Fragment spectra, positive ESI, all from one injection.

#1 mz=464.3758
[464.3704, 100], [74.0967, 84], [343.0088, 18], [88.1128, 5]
Best ion formula, uncertain: C28H50NO4+. Class: Steroids and steroid derivatives. RT 667 s.
Fragment ions: 74.0967 C4H12N+; 88.1128 C5H14N+; 464.3704 C28H50NO4+ precursor

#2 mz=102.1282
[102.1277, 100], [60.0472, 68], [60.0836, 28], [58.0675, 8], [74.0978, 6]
Best ion formula, uncertain: C6H16N+. RT 695 s.

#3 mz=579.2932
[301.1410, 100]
Best ion formula, uncertain: C32H44NaO8+. RT 663 s.
Fragment ions: 301.1410 C16H22NaO4+

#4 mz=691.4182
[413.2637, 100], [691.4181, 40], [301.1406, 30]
Best ion formula, uncertain: C40H60NaO8+. RT 703 s.
Fragment ions: 301.1406 C16H22NaO4+; 413.2637 C24H38NaO4+; 691.4181 C40H60NaO8+ precursor

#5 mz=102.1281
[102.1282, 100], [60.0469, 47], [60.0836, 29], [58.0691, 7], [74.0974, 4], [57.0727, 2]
Best ion formula, uncertain: C6H16N+. RT 677 s.

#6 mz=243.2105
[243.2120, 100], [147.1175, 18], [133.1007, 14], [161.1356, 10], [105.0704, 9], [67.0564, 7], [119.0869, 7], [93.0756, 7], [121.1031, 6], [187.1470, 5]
Ion formula C18H27+; adduct and structure open. This scan alone may not settle the call. RT 641 s.

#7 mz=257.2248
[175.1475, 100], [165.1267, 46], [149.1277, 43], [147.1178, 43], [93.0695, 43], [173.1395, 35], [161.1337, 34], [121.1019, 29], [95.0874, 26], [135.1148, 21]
Fragments with one fitting formula: 121.1019 C9H13+, 93.0695 C7H9+. RT 641 s.

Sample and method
Run type: pooled QC
Data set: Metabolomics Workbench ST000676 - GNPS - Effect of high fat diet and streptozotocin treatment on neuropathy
